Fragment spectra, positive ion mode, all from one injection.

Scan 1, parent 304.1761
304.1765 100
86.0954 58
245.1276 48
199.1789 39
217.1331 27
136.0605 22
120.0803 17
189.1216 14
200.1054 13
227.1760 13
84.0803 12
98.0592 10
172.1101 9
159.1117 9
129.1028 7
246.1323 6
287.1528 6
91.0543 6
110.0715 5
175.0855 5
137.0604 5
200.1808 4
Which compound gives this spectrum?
Tentatively N=C(N)NCCCC1NC(=O)C(Cc2ccccc2)NC1=O or a related isomer (C15H21N5O2, [M+H]+). (p = 0.50). Retention time: 55 s.
Fragment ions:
304.1765 C15H22N5O2+ (precursor)
245.1276 C14H17N2O2+ loss of CH5N3
217.1331 C13H17N2O+ loss of C2H5N3O
200.1054 C13H14NO+ loss of C2H8N4O
175.0855 C10H11N2O+ loss of C5H11N3O
172.1101 C12H14N+ loss of C3H8N4O2
159.1117 C7H15N2O2+ loss of C8H7N3
136.0605 C5H6N5+ loss of C10H16O2
129.1028 C6H13N2O+ loss of C9H9N3O
110.0715 C5H8N3+ loss of C10H14N2O2
98.0592 C5H8NO+
91.0543 C7H7+
86.0954 C5H12N+
84.0803 C5H10N+
Chance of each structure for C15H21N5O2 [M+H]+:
N=C(N)NCCCC1NC(=O)C(Cc2ccccc2)NC1=O: 0.41
other: 0.59

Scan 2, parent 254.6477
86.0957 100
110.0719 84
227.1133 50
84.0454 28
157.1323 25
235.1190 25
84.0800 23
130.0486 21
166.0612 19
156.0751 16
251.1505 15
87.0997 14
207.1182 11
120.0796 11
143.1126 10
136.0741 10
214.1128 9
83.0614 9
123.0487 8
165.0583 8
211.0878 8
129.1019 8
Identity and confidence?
Unassigned. Retention time: 55 s.

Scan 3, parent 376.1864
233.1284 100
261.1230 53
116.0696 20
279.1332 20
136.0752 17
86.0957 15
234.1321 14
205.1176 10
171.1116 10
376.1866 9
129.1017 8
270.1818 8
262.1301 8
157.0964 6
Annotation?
Likely Pro-Tyr-Pro, O=C(NC(Cc1ccc(O)cc1)C(=O)N1CCCC1C(=O)O)C1CCCN1 or a close isomer (C19H25N3O5, [M+H]+). (p = 0.72). Retention time: 56 s.
Fragment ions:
376.1866 C19H26N3O5+ (precursor)
279.1332 C14H19N2O4+ loss of C5H7NO
261.1230 C14H17N2O3+ loss of C5H9NO2
233.1284 C13H17N2O2+ loss of C6H9NO3
205.1176 C8H17N2O4+ loss of C11H9NO
171.1116 C8H15N2O2+
157.0964 C7H13N2O2+
136.0752 C8H10NO+
129.1017 C6H13N2O+
116.0696 C5H10NO2+
86.0957 C5H12N+
Chance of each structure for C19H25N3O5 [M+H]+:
Pro-Tyr-Pro, O=C(NC(Cc1ccc(O)cc1)C(=O)N1CCCC1C(=O)O)C1CCCN1: 0.72
other: 0.28

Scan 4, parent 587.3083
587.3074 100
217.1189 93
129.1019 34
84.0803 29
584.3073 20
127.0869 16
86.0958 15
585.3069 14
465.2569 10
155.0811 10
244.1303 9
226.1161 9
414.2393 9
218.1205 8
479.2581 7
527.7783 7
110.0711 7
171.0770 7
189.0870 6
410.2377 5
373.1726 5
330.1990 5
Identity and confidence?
Small ions: 127.0869 C6H11N2O+, 86.0958 C5H12N+, 84.0803 C5H10N+. Often a marker: 86.0958 (leucine or isoleucine immonium), 84.0803 (lysine or pipecolate immonium); isomers are possible. Retention time: 56 s.

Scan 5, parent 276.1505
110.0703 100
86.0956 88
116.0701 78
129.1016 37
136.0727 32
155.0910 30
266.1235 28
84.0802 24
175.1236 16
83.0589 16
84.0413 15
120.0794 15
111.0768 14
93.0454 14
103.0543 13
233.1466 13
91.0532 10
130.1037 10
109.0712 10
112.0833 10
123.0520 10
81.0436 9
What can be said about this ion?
Small ions: 103.0543 C8H7+, 86.0956 C5H12N+, 84.0802 C5H10N+. Often a marker: 86.0956 (leucine or isoleucine immonium), 84.0802 (lysine or pipecolate immonium); isomers are possible. Retention time: 58 s.

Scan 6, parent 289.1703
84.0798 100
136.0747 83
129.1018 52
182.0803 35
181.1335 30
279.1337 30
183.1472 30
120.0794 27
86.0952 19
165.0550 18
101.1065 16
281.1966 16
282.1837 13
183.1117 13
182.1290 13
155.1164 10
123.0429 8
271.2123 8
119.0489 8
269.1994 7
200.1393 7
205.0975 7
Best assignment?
Small ions: 101.1065 C5H13N2+, 86.0952 C5H12N+, 84.0798 C5H10N+. Often a marker: 86.0952 (leucine or isoleucine immonium), 84.0798 (lysine or pipecolate immonium); isomers are possible. Retention time: 58 s.

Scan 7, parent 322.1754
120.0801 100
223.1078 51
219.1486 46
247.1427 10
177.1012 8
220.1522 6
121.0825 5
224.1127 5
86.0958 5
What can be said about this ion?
Likely Val-Phe-Gly, CC(C)C(N)C(=O)NC(Cc1ccccc1)C(=O)NCC(=O)O or a close isomer (C16H23N3O4, [M+H]+). Class: Polypeptides. (p = 0.78). Retention time: 58 s.
Fragment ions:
247.1427 C14H19N2O2+ loss of C2H5NO2
223.1078 C11H15N2O3+ loss of C5H9NO
219.1486 C13H19N2O+ loss of C3H5NO3
177.1012 C10H13N2O+ loss of C6H11NO3
86.0958 C5H12N+
Chance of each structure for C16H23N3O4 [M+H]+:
Val-Phe-Gly, CC(C)C(N)C(=O)NC(Cc1ccccc1)C(=O)NCC(=O)O: 0.78
other: 0.22

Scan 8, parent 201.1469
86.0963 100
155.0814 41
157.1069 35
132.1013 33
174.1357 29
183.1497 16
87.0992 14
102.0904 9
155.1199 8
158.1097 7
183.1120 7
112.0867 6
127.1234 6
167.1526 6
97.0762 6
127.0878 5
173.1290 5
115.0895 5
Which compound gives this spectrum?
Mass differences fit HCN to 174.1357. Small ions: 127.1234 C7H15N2+. Retention time: 59 s.

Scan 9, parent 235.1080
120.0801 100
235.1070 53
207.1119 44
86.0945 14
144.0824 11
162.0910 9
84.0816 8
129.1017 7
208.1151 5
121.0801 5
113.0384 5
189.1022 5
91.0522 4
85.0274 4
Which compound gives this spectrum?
Likely CYCLO(-PHE-SER), O=C1NC(Cc2ccccc2)C(=O)NC1CO or a close isomer (C12H14N2O3, [M+H]+). (p = 0.71). Retention time: 62 s.
Fragment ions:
235.1070 C12H15N2O3+ (precursor)
207.1119 C11H15N2O2+ loss of CO
189.1022 C11H13N2O+ loss of CH2O2
162.0910 C10H12NO+ loss of C2H3NO2
113.0384 C9H5+ loss of C3H10N2O3
85.0274 C4H5O2+ loss of C8H10N2O
84.0816 C5H10N+ loss of C7H5NO3
Chance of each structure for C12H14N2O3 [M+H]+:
CYCLO(-PHE-SER), O=C1NC(Cc2ccccc2)C(=O)NC1CO: 0.71
other: 0.29

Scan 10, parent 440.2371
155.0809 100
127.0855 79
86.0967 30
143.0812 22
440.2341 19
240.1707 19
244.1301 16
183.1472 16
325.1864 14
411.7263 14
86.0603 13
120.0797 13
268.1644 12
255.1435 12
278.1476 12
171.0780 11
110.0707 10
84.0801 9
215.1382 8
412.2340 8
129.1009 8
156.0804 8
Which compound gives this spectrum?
Tentative composition C25H34N3O2S+. A better scan would help confirm this. (p = 0.62). Retention time: 63 s.
Fragment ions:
440.2341 C25H34N3O2S+ (precursor)
325.1864 C21H27NS+•
244.1301 C15H18NO2+ loss of C10H16N2S
240.1707 C12H22N3O2+
183.1472 C10H19N2O+
171.0780 C10H9N3+•
156.0804 C11H10N+
155.0809 C7H11N2O2+
143.0812 C6H11N2O2+
129.1009 C6H13N2O+
127.0855 C6H11N2O+
110.0707 C5H8N3+
86.0967 C5H12N+
86.0603 C4H8NO+
84.0801 C5H10N+

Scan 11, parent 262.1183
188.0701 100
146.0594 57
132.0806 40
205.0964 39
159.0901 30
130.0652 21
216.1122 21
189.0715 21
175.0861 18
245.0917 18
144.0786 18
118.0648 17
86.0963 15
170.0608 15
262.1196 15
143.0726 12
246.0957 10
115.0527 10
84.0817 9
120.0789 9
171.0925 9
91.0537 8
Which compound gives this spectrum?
Tentatively Glycyl-tryptophan, NCC(=O)NC(Cc1c[nH]c2ccccc12)C(=O)O or a related isomer (C13H15N3O3, [M+H]+). (p = 0.66). Retention time: 64 s.
Fragment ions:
262.1196 C13H16N3O3+ (precursor)
245.0917 C13H13N2O3+ loss of NH3
216.1122 C12H14N3O+ loss of CH2O2
205.0964 C11H13N2O2+ loss of C2H3NO
188.0701 C11H10NO2+ loss of C2H6N2O
175.0861 C10H11N2O+ loss of C3H5NO2
159.0901 C10H11N2+ loss of C3H5NO3
146.0594 C9H8NO+ loss of C4H8N2O2
143.0726 C10H9N+•
132.0806 C9H10N+ loss of C4H6N2O3
130.0652 C9H8N+ loss of C4H8N2O3
118.0648 C8H8N+ loss of C5H8N2O3
115.0527 C9H7+ loss of C4H9N3O3
91.0537 C7H7+ loss of C6H9N3O3
86.0963 C5H12N+ loss of C8H4N2O3
Chance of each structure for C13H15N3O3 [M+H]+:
Glycyl-tryptophan, NCC(=O)NC(Cc1c[nH]c2ccccc12)C(=O)O: 0.66
other: 0.34

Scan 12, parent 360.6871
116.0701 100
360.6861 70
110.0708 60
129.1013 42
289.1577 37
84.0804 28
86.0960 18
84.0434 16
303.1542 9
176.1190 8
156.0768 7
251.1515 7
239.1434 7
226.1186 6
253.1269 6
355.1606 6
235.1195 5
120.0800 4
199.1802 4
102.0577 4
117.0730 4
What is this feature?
Small ions: 116.0701 C5H10NO2+, 86.0960 C5H12N+, 84.0804 C5H10N+. Often a marker: 86.0960 (leucine or isoleucine immonium), 84.0804 (lysine or pipecolate immonium); isomers are possible. Retention time: 64 s.

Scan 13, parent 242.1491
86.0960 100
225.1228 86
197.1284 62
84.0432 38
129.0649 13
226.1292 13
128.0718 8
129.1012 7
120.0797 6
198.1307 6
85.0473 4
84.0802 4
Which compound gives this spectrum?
Tentatively CC(C)CC1NC(=O)C(CCC(N)=O)NC1=O or a related isomer (C11H19N3O3, [M+H]+). (p = 0.61). Retention time: 64 s.
Fragment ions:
225.1228 C11H17N2O3+ loss of NH3
197.1284 C10H17N2O2+ loss of CH3NO
129.1012 C6H13N2O+ loss of C5H7NO2
129.0649 C5H9N2O2+ loss of C6H11NO
86.0960 C5H12N+ loss of C6H8N2O3
84.0802 C5H10N+ loss of C6H10N2O3
84.0432 C4H6NO+ loss of C7H14N2O2
Chance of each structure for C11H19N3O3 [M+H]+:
CC(C)CC1NC(=O)C(CCC(N)=O)NC1=O: 0.61
3-(5-butan-2-yl-3,6-dioxopiperazin-2-yl)propanamide, CCC(C)C1NC(=O)C(CCC(N)=O)NC1=O (in silico): 0.03
other: 0.36

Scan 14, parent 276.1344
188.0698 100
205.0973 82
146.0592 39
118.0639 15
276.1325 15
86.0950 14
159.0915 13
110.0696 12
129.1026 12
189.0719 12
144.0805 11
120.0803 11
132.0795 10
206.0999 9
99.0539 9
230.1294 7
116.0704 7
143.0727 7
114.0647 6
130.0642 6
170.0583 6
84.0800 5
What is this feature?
Tentatively Alanyl-tryptophan, CC(N)C(=O)NC(Cc1c[nH]c2ccccc12)C(=O)O or a related isomer (C14H17N3O3, [M+H]+). (p = 0.67). Retention time: 65 s.
Fragment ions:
276.1325 C14H18N3O3+ (precursor)
205.0973 C11H13N2O2+ loss of C3H5NO
188.0698 C11H10NO2+ loss of C3H8N2O
170.0583 C11H8NO+ loss of C3H10N2O2
159.0915 C10H11N2+ loss of C4H7NO3
146.0592 C9H8NO+ loss of C5H10N2O2
144.0805 C10H10N+ loss of C4H8N2O3
132.0795 C9H10N+ loss of C5H8N2O3
130.0642 C9H8N+ loss of C5H10N2O3
129.1026 C6H13N2O+ loss of C8H5NO2
118.0639 C8H8N+ loss of C6H10N2O3
116.0704 C5H10NO2+ loss of C9H8N2O
114.0647 C4H8N3O+ loss of C10H10O2
110.0696 C5H8N3+ loss of C9H10O3
99.0539 C4H7N2O+ loss of C10H11NO2
86.0950 C5H12N+ loss of C9H6N2O3
84.0800 C5H10N+ loss of C9H8N2O3
Chance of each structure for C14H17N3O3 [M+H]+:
Alanyl-tryptophan, CC(N)C(=O)NC(Cc1c[nH]c2ccccc12)C(=O)O: 0.67
other: 0.33

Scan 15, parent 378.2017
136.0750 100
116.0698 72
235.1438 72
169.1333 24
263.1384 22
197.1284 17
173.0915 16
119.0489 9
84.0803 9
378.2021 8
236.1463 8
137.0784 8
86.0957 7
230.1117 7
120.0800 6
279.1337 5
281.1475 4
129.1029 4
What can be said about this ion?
Tentatively Tyr-Val-Pro, CC(C)C(NC(=O)C(N)Cc1ccc(O)cc1)C(=O)N1CCCC1C(=O)O or a related isomer (C19H27N3O5, [M+H]+). (p = 0.68). Retention time: 66 s.
Fragment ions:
378.2021 C19H28N3O5+ (precursor)
281.1475 C14H21N2O4+ loss of C5H7NO
279.1337 C14H19N2O4+ loss of C5H9NO
263.1384 C14H19N2O3+ loss of C5H9NO2
235.1438 C13H19N2O2+ loss of C6H9NO3
230.1117 C9H16N3O4+ loss of C10H12O
197.1284 C10H17N2O2+ loss of C9H11NO3
173.0915 C7H13N2O3+
169.1333 C9H17N2O+
136.0750 C8H10NO+
119.0489 C8H7O+
116.0698 C5H10NO2+
86.0957 C5H12N+
84.0803 C5H10N+
Chance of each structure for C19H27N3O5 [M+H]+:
Tyr-Val-Pro, CC(C)C(NC(=O)C(N)Cc1ccc(O)cc1)C(=O)N1CCCC1C(=O)O: 0.68
Val-Tyr-Pro, CC(C)C(N)C(=O)NC(Cc1ccc(O)cc1)C(=O)N1CCCC1C(=O)O: 0.12
other: 0.20

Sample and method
Species named by the depositors: Homo sapiens
Acquired on: maXis
Sample: strain: Shigella sp. D9; method: C18 reverse phase, positive ESI, maXis Impact HD; extract: SPE, 100% methanol elution; material: culture supernatant; medium: reinforced clostridial medium; setting: aerobic
Dataset: HMP cultures full set
Tags: bacteria, cultures, gut
Repository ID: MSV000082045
